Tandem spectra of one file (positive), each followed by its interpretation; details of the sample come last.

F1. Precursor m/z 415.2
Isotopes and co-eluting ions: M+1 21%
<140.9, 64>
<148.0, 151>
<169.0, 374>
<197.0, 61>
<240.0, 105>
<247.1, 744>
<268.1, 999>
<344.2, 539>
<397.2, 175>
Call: Best ion formula, uncertain: C18H31N4O7+. This spectrum alone may not be enough to confirm it. tR 27.1 min. Collision energy 35.

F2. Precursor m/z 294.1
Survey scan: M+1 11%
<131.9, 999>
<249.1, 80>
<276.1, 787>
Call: Best ion formula, uncertain: C11H20NO6S+. This spectrum alone may not be enough to confirm it. tR 25.4 min. Collision energy 35.

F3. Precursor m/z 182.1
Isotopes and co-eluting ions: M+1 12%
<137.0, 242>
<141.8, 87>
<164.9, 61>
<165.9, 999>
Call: Best ion formula, uncertain: C9H12NO3+. This spectrum alone may not be enough to confirm it. tR 21.1 min. Collision energy 35.

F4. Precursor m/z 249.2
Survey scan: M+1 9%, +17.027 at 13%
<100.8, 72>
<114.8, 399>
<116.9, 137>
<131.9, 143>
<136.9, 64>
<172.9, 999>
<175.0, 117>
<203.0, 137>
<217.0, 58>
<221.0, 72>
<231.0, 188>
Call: Best ion formula, uncertain: C13H29O4+. This spectrum alone may not be enough to confirm it. tR 41.1 min. Collision energy 35.

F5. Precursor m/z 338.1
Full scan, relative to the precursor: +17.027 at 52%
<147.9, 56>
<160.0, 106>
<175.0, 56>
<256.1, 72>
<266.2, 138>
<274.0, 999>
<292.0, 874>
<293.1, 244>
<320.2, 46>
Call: Best ion formula, uncertain: C16H20NO7+. This spectrum alone may not be enough to confirm it. tR 43.5 min. Collision energy 35.

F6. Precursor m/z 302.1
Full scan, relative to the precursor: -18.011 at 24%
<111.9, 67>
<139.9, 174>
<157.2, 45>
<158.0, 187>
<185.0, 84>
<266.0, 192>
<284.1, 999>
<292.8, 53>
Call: Best ion formula, uncertain: C13H20NO7+. This spectrum alone may not be enough to confirm it. tR 28.1 min. Collision energy 35.

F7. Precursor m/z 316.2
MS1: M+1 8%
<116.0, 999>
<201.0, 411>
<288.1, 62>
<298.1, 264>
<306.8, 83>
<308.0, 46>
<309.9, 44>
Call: Best ion formula, uncertain: C14H26N3O5+. This spectrum alone may not be enough to confirm it. tR 28.1 min. Collision energy 35.

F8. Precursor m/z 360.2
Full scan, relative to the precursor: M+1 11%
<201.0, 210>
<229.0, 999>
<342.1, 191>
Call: Best ion formula, uncertain: C16H30N3O6+. This spectrum alone may not be enough to confirm it. tR 41.5 min. Collision energy 35.

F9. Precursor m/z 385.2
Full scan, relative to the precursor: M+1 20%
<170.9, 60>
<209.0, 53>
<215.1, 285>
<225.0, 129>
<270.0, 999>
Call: Best ion formula, uncertain: C18H33N4O5+. This spectrum alone may not be enough to confirm it. tR 35.4 min. Collision energy 35.

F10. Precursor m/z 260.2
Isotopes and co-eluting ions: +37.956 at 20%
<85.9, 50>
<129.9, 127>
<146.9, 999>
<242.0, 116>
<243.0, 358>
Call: Best ion formula, uncertain: C11H22N3O4+. This spectrum alone may not be enough to confirm it. tR 23.5 min. Collision energy 35.

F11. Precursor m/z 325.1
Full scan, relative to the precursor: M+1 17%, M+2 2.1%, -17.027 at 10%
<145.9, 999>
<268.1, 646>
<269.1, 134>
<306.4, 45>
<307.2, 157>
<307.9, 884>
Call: Best ion formula, uncertain: C15H21N2O6+. This spectrum alone may not be enough to confirm it. tR 27.6 min. Collision energy 35.

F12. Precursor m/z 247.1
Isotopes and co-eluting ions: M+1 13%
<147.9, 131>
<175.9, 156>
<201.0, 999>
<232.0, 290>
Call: Best ion formula, uncertain: C13H15N2O3+. This spectrum alone may not be enough to confirm it. tR 40.4 min. Collision energy 35.

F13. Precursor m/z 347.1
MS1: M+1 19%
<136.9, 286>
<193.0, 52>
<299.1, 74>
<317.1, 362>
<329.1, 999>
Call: Best ion formula, uncertain: C18H19O7+. This spectrum alone may not be enough to confirm it. tR 43.9 min. Collision energy 35.

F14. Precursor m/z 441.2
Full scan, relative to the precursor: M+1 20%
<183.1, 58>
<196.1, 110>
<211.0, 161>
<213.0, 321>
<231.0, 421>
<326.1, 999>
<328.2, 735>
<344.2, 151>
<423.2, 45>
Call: Best ion formula, uncertain: C20H33N4O7+. This spectrum alone may not be enough to confirm it. tR 33.3 min. Collision energy 35.
Chance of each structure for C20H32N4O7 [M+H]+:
  CC(C)C(NC(=O)C1CCCN1)C(=O)NC(CCC(=O)O)C(=O)N1CCCC1C(=O)O (in silico) (0.12)
  not listed (0.88)

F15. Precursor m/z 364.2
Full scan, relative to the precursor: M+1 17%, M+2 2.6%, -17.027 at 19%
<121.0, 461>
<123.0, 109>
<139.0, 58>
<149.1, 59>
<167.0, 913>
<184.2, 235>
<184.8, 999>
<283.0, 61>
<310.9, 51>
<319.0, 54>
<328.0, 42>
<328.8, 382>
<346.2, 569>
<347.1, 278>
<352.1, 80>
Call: Best ion formula, uncertain: C16H30NO8+. This spectrum alone may not be enough to confirm it. tR 42.6 min. Collision energy 35.

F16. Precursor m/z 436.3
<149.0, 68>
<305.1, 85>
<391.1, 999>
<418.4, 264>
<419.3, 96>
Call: Best ion formula, uncertain: C26H46NO4+. This spectrum alone may not be enough to confirm it. tR 21.3 min. Collision energy 35.

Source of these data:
Organisms in the study include: Daucus carota, Capsicum annuum, Malus pumila, Brassica oleracea var. italica
Instrument: LTQ-FT (Thermo Fisher Scientific)
Sample metadata: organism: Brassica rapa var. pekinensis; isolate: KDRI2022_SE62_KP005; tissue: shoot
Dataset: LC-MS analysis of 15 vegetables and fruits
